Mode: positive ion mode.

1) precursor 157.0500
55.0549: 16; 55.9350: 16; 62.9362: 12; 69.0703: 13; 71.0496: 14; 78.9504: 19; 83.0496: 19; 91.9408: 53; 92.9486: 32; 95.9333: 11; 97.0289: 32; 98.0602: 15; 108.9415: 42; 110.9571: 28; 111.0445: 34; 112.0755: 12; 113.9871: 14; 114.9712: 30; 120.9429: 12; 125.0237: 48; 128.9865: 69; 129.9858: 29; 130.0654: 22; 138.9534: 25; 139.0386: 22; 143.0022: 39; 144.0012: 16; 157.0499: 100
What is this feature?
Mass differences fit CH4O to 125.0237, CH2O2 to 111.0445, C2H4O2 to 97.0289. Low-mass fragments fit 125.0237 C6H5O3+, 111.0445 C6H7O2+, 97.0289 C5H5O2+, 83.0496 C5H7O+, 71.0496 C4H7O+, 69.0703 C5H9+, 55.0549 C4H7+. The spectrum may be mixed. Retention time: 214 s. Energy setting: 40.

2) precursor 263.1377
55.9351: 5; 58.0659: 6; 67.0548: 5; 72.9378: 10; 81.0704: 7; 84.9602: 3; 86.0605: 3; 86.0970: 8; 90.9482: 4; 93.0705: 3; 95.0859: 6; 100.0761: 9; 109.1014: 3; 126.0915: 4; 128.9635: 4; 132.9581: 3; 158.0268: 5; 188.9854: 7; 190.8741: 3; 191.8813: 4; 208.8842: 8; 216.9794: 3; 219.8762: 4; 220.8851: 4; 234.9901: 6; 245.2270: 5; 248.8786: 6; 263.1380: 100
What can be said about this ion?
Tentative composition C12H20N2NaO3+. This ion alone may not settle the call. The spectrum may be mixed. Retention time: 213 s. Energy setting: 40.

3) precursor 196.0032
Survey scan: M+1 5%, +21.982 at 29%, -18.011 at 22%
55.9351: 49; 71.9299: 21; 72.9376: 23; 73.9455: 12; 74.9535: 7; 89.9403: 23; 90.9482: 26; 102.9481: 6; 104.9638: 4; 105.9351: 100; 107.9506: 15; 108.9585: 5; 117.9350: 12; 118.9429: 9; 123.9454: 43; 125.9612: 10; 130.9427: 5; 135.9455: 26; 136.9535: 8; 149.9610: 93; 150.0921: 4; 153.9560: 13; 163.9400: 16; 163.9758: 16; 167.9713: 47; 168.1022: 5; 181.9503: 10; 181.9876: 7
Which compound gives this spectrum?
Reads as inorganic or metal-containing ion. Confidence 0.80. Retention time: 215 s. Energy setting: 40.

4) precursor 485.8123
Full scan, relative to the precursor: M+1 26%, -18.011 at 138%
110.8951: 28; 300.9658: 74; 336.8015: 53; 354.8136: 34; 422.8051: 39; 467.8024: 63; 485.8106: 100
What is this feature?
Reads as inorganic or metal-containing ion. Confidence 0.80. Retention time: 216 s. Energy setting: 40.

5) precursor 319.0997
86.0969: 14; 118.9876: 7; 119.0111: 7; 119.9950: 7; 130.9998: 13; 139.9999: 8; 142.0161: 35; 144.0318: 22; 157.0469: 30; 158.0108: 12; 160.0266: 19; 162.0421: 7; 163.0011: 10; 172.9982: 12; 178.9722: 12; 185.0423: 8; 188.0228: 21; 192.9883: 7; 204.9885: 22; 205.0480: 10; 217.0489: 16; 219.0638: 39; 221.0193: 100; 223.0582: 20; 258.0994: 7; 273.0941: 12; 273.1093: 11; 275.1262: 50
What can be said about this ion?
Mass differences fit C6H10O5 to 157.0469. Low-mass fragments fit 86.0969 C5H12N+. The spectrum may be mixed. Retention time: 216 s. Energy setting: 40.

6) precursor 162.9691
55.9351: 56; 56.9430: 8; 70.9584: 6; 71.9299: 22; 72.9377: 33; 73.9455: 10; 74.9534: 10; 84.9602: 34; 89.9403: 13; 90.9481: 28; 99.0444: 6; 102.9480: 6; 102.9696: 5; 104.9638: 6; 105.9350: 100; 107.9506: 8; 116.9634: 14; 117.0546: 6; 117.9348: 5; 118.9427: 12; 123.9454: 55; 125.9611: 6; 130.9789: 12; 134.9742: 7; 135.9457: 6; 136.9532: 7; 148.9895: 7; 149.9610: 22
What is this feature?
Reads as inorganic or metal-containing ion. Confidence 0.80. The spectrum may be mixed. Retention time: 215 s. Energy setting: 40.

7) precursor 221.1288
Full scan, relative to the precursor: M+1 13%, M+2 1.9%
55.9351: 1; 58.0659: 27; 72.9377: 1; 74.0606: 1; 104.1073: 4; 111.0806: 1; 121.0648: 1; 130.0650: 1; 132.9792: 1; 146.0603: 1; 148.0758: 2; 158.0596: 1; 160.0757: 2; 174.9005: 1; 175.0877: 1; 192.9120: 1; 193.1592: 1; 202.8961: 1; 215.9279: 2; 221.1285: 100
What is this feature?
C12H17N2O2+; most likely C12H16N2O2 as [M+H]+. No structure assigned. Confidence 0.79. Retention time: 215 s. Energy setting: 40.
Peak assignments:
58.0659 C3H8N+
74.0606 C3H8NO+
148.0758 C9H10NO+ (loss of C3H7NO)
160.0757 C10H10NO+ (loss of C2H7NO)
175.0877 C10H11N2O+ (loss of C2H6O)
221.1285 precursor
Chance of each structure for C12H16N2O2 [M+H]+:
O=c1cccc2n1CC1CC2CN(CO)C1 (0.46)
C[N+]1([O-])CC2CC(C1)c1cccc(=O)n1C2 (0.03)
none of these (0.51)

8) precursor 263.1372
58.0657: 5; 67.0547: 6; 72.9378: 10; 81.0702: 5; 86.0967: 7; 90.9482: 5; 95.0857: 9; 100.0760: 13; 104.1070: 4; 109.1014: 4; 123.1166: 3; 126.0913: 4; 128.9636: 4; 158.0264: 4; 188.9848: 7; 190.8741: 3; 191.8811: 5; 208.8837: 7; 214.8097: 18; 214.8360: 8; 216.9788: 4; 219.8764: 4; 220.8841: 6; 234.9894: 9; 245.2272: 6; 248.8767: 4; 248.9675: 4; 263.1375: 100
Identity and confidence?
Tentative composition C12H20N2NaO3+. This ion alone may not settle the call. The spectrum may be mixed. Retention time: 215 s. Energy setting: 40.

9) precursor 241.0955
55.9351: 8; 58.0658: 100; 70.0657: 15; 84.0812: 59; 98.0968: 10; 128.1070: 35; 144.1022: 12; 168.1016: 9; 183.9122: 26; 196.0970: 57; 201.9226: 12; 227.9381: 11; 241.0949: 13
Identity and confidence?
Low-mass fragments fit 144.1022 C7H14NO2+, 128.1070 C7H14NO+, 98.0968 C6H12N+, 84.0812 C5H10N+, 70.0657 C4H8N+, 58.0658 C3H8N+. The spectrum may be mixed. Retention time: 214 s. Energy setting: 40.

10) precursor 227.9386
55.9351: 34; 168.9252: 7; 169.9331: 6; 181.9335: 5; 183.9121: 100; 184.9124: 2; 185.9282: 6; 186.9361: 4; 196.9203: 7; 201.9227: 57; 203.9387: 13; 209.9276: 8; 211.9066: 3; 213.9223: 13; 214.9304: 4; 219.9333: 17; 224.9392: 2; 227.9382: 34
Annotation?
Reads as inorganic or metal-containing ion. Confidence 0.80. Retention time: 214 s. Energy setting: 40.

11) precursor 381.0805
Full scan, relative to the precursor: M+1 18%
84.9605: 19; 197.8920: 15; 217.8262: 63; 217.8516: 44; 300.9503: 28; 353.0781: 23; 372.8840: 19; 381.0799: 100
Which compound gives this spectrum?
Reads as inorganic or metal-containing ion. Confidence 0.65. Retention time: 215 s. Energy setting: 40.

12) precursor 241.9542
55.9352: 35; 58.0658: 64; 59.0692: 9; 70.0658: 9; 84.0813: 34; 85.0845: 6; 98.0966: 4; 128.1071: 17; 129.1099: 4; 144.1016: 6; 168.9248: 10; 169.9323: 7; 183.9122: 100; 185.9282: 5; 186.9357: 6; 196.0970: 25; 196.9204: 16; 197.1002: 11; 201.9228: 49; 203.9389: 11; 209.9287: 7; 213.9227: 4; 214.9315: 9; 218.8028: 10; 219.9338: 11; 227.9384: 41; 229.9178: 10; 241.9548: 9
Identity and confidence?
Probably not a sample metabolite as such: iron adduct ion, FeC4H10O6S+. Confidence 0.90. The spectrum may be mixed. Retention time: 214 s. Energy setting: 40.

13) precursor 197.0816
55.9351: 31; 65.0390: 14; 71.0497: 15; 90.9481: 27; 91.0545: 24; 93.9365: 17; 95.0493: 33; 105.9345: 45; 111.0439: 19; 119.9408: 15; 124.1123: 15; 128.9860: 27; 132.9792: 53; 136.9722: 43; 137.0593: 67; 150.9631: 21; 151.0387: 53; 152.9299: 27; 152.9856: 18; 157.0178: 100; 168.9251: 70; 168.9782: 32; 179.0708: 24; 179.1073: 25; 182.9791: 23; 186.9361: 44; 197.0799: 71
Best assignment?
Low-mass fragments fit 95.0493 C6H7O+, 91.0545 C7H7+, 71.0497 C4H7O+, 65.0390 C5H5+. The spectrum may be mixed. Retention time: 215 s. Energy setting: 40.

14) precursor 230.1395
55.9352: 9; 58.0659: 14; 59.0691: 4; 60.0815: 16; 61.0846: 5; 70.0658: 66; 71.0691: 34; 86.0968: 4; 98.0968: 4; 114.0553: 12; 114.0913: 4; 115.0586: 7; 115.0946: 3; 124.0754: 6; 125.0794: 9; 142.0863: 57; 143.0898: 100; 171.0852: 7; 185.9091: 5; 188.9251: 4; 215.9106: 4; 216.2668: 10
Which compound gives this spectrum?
Low-mass fragments fit 142.0863 C7H12NO2+, 114.0553 C5H8NO2+, 70.0658 C4H8N+, 60.0815 C3H10N+, 58.0659 C3H8N+. The spectrum may be mixed. Retention time: 214 s. Energy setting: 40.

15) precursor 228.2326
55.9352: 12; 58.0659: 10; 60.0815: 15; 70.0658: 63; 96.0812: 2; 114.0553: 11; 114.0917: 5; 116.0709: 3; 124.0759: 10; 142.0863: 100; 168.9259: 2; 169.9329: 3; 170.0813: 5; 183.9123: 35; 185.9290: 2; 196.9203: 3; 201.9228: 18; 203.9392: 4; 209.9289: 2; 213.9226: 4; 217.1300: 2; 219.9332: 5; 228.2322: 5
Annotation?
Low-mass fragments fit 70.0658 C4H8N+, 60.0815 C3H10N+, 58.0659 C3H8N+. The spectrum may be mixed. Retention time: 215 s. Energy setting: 40.

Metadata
Organism or sample type: Triticum aestivum
Acquired on: Thermo Q Exactive HF-X Orbitrap
Run details: method: positive polarity, C18; material: grain; strain: Zhoumai 22; extract: 80% methanol; sample source: wheat grains; cultivar: ZM22
Project: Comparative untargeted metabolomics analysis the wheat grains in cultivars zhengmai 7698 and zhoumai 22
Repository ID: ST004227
